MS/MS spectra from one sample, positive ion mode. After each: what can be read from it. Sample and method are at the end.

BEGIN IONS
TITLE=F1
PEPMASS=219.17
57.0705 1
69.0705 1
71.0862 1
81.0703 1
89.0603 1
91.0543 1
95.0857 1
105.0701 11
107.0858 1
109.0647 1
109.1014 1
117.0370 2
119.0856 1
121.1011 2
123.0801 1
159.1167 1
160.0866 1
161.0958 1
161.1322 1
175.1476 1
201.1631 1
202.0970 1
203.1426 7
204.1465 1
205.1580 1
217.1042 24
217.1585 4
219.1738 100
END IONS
Small ions: 57.0705 C4H9+. Elutes at 961 s.

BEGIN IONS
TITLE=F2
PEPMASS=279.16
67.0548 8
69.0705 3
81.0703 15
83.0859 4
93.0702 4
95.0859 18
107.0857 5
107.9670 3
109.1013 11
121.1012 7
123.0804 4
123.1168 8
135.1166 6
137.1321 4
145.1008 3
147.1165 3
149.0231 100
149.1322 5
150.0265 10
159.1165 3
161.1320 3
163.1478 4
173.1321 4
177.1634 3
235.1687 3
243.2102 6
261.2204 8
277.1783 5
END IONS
Small ions: 135.1166 C10H15+, 123.1168 C9H15+, 121.1012 C9H13+, 109.1013 C8H13+, 95.0859 C7H11+, 81.0703 C6H9+, 67.0548 C5H7+. Elutes at 961 s.

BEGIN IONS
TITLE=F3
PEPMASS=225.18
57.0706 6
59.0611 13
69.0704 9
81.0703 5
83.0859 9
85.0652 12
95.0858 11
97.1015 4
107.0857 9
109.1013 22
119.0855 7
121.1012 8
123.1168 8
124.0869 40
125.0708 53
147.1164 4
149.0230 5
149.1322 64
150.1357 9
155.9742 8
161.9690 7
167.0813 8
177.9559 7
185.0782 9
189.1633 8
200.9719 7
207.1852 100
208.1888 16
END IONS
Unknown. Elutes at 963 s.

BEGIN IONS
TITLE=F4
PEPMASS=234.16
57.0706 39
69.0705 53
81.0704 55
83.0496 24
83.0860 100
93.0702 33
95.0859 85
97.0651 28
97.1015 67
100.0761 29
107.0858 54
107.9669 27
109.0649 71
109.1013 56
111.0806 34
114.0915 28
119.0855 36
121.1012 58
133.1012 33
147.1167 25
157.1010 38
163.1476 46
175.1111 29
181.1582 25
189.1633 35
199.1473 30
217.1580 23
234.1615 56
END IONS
Small ions: 157.1010 C12H13+, 147.1167 C11H15+, 133.1012 C10H13+, 121.1012 C9H13+, 119.0855 C9H11+, 114.0915 C6H12NO+, 111.0806 C7H11O+, 109.1013 C8H13+, 109.0649 C7H9O+, 107.0858 C8H11+, 100.0761 C5H10NO+, 97.1015 C7H13+, 97.0651 C6H9O+, 95.0859 C7H11+, 93.0702 C7H9+, 83.0860 C6H11+, 83.0496 C5H7O+, 81.0704 C6H9+, 69.0705 C5H9+, 57.0706 C4H9+. Elutes at 967 s.

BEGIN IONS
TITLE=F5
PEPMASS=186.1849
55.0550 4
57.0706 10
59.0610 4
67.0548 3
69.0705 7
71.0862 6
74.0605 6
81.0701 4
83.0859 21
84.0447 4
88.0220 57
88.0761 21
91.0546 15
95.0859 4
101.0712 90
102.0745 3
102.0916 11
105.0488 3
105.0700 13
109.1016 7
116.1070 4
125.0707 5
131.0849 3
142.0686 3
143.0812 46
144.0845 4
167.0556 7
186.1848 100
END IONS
Small ions: 102.0916 C5H12NO+, 88.0761 C4H10NO+, 83.0859 C6H11+, 74.0605 C3H8NO+, 71.0862 C5H11+, 69.0705 C5H9+, 57.0706 C4H9+. Elutes at 967 s.

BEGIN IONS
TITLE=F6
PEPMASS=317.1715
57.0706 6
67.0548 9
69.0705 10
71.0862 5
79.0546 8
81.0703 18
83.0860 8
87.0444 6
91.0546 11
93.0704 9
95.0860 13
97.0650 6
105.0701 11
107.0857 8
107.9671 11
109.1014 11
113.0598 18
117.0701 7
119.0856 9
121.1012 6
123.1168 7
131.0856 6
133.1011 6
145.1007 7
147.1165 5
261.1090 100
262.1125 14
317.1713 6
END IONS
Small ions: 147.1165 C11H15+, 133.1011 C10H13+, 131.0856 C10H11+, 123.1168 C9H15+, 121.1012 C9H13+, 119.0856 C9H11+, 117.0701 C9H9+, 113.0598 C6H9O2+, 109.1014 C8H13+, 107.0857 C8H11+, 105.0701 C8H9+, 97.0650 C6H9O+, 95.0860 C7H11+, 93.0704 C7H9+, 91.0546 C7H7+, 87.0444 C4H7O2+, 83.0860 C6H11+, 81.0703 C6H9+, 79.0546 C6H7+, 71.0862 C5H11+, 69.0705 C5H9+, 67.0548 C5H7+, 57.0706 C4H9+. Elutes at 968 s.

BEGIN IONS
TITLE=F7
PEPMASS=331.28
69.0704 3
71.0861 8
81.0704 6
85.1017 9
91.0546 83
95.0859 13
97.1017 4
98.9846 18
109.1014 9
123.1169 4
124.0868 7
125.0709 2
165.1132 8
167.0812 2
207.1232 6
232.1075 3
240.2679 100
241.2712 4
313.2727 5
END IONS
Small ions: 124.0868 C6H10N3+, 109.1014 C8H13+, 95.0859 C7H11+, 91.0546 C7H7+, 85.1017 C6H13+, 81.0704 C6H9+, 71.0861 C5H11+. Elutes at 970 s.

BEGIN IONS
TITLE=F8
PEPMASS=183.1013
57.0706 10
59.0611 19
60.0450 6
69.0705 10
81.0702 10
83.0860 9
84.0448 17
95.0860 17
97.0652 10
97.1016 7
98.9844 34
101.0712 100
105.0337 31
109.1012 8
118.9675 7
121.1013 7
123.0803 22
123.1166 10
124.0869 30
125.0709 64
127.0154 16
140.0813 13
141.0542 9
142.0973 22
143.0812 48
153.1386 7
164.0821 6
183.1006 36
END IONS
Small ions: 143.0812 C6H11N2O2+, 142.0973 C6H12N3O+, 124.0869 C6H10N3+, 123.1166 C9H15+, 121.1013 C9H13+, 109.1012 C8H13+, 97.1016 C7H13+, 97.0652 C6H9O+, 95.0860 C7H11+, 83.0860 C6H11+, 81.0702 C6H9+, 69.0705 C5H9+, 60.0450 C2H6NO+, 59.0611 C2H7N2+, 57.0706 C4H9+. Elutes at 974 s.

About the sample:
Organism or sample type: Nostoc punctiforme
Instrument: Q Exactive
Preparation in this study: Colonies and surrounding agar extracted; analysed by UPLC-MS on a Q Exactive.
Medium: BG110 agar (no nitrogen)
Extract: colony and surrounding agar
Strain: ATCC 29133 (PCC 73102)
Genotype: wild type
Data set: Nostoc punctiforme ATCC 29133
